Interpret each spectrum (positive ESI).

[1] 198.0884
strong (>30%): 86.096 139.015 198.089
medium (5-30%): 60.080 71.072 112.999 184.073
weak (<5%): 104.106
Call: Composition C6H17NO4P+; not identified further. Estimated probability 1.00. Retention 1025 s.
Candidates for C6H16NO4P [M+H]+, with the chance of each: 2-[hydroxy(methoxy)phosphoryl]oxyethyl-trimethylazanium, COP(=O)([O-])OCC[N+](C)(C)C 0.30; none of these 0.70
Assigned peaks: 198.089 precursor; 184.073 C5H15NO4P+ loss of CH2; 139.015 C3H8O4P+ loss of C3H9N; 112.999 CH6O4P+ loss of C5H11N; 86.096 C5H12N+; 60.080 C3H10N+

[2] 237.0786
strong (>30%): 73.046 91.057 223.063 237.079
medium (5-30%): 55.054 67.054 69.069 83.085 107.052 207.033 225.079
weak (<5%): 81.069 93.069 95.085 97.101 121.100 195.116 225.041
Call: Reads as siloxane background ion. Estimated probability 0.95. Retention 1025 s.

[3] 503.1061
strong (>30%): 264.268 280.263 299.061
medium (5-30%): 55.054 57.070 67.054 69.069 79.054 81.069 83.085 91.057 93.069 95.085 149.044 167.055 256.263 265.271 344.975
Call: Reads as siloxane background ion. This scan alone may not settle the call. Estimated probability 0.93. Retention 1026 s.

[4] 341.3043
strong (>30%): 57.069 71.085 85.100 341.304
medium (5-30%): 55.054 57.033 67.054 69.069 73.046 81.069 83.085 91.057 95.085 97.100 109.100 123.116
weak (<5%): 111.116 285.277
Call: Likely the lipid MG 18:0 (C21H42O4, [M+H-H2O]+). Estimated probability 0.80. Retention 1026 s.
Assigned peaks: 341.304 precursor; 285.277 C18H37O2+ loss of C3H4O; 123.116 C9H15+; 111.116 C8H15+; 109.100 C8H13+; 97.100 C7H13+; 95.085 C7H11+; 85.100 C6H13+; 83.085 C6H11+; 81.069 C6H9+; 71.085 C5H11+; 69.069 C5H9+; 67.054 C5H7+; 57.069 C4H9+; 57.033 C3H5O+; 55.054 C4H7+

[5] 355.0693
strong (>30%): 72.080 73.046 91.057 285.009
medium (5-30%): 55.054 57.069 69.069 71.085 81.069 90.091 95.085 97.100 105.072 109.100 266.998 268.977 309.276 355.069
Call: Reads as metal adduct ion. Estimated probability 0.97. Retention 1027 s.

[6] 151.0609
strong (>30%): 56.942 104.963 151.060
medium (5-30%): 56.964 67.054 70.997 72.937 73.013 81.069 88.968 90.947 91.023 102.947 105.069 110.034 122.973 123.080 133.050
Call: Best ion formula, uncertain: C6H7N4O+. The call may need more than this one scan. Much of the strong signal is not assigned to this ion. Retention 1028 s.

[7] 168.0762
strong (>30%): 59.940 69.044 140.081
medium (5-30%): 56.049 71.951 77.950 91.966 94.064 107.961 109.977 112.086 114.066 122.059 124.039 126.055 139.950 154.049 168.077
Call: Best ion formula, uncertain: C7H10N3O2+. This scan alone may not settle the call. Estimated probability 0.73. Retention 1029 s.
Assigned peaks: 168.077 precursor; 140.081 C6H10N3O+ loss of CO; 126.055 C6H8NO2+ loss of CH2N2; 124.039 C6H6NO2+ loss of CH4N2; 114.066 C4H8N3O+ loss of C3H2O; 112.086 C5H10N3+ loss of C2O2; 94.064 C6H8N+ loss of CH2N2O2; 69.044 C3H5N2+ loss of C4H5NO2; 56.049 C3H6N+

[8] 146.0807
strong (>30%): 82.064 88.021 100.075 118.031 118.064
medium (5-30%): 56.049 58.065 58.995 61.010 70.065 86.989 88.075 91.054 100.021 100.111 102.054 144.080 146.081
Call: Best ion formula, uncertain: C6H12NO3+. Much of the strong signal is not assigned to this ion. Retention 1029 s.

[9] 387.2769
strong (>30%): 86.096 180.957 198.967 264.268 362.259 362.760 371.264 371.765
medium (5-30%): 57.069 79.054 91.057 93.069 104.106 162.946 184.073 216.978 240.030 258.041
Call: Low-mass fragments fit 104.106 C5H14NO+, 93.069 C7H9+, 86.096 C5H12N+, 79.054 C6H7+, 57.069 C4H9+. Retention 1030 s.

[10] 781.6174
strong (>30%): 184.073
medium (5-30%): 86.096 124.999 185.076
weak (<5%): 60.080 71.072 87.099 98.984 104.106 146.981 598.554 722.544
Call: Best ion formula, uncertain: C43H87N2NaO6P+. Class: Sphingolipids. This scan alone may not settle the call. Estimated probability 0.90. Retention 1031 s.
Assigned peaks: 86.096 C5H12N+

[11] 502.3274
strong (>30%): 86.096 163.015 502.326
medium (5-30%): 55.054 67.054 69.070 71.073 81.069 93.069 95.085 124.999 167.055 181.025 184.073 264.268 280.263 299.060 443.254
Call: Likely formula C26H48NO6P ([M+H]+, ion C26H49NO6P+). Class: Glycerophospholipids. Estimated probability 0.70. Retention 1031 s.
Assigned peaks: 502.326 precursor; 443.254 C23H40O6P+ loss of C3H9N; 280.263 C18H34NO+; 264.268 C18H34N+; 184.073 C5H15NO4P+; 181.025 C5H10O5P+; 163.015 C5H8O4P+; 124.999 C2H6O4P+; 95.085 C7H11+; 93.069 C7H9+; 86.096 C5H12N+; 81.069 C6H9+; 69.070 C5H9+; 67.054 C5H7+; 55.054 C4H7+

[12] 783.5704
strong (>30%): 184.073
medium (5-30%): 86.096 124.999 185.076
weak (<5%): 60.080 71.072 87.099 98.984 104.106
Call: Best ion formula, uncertain: C42H82NNaO8P+. The selected precursor is its M+1 isotope peak. Estimated probability 0.75. Retention 1033 s.

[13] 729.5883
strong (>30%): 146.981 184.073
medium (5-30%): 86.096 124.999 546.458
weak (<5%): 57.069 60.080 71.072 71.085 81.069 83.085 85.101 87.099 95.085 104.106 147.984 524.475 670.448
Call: Likely formula C41H81N2O6P ([M+H]+, ion C41H82N2O6P+). Class: Sphingolipids. Estimated probability 0.93. Retention 1033 s.
Assigned peaks: 184.073 C5H15NO4P+; 124.999 C2H6O4P+; 86.096 C5H12N+

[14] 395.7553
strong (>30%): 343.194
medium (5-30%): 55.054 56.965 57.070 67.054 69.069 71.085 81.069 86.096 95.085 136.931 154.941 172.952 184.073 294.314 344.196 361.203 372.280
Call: Low-mass fragments fit 95.085 C7H11+, 86.096 C5H12N+, 81.069 C6H9+, 71.085 C5H11+, 69.069 C5H9+, 67.054 C5H7+, 57.070 C4H9+, 55.054 C4H7+. Retention 1034 s.

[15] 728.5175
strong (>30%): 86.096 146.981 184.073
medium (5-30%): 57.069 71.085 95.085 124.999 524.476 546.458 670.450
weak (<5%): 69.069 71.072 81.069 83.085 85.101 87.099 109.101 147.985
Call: Best ion formula, uncertain: C38H76NNaO8P+. Class: Glycerophospholipids. Estimated probability 0.87. Retention 1035 s.
Assigned peaks: 146.981 C2H5NaO4P+; 95.085 C7H11+; 86.096 C5H12N+; 85.101 C6H13+; 71.085 C5H11+; 57.069 C4H9+

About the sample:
Species: Homo sapiens
Mass spectrometer: Orbitrap Fusion Lumos
Study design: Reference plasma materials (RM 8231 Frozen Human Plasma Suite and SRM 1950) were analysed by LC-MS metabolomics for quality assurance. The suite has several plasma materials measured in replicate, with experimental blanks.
Material: plasma (NIST SRM 1950)
Extract: cold ethanol protein precipitation
Method: C18 HSS T3, positive mode
Title: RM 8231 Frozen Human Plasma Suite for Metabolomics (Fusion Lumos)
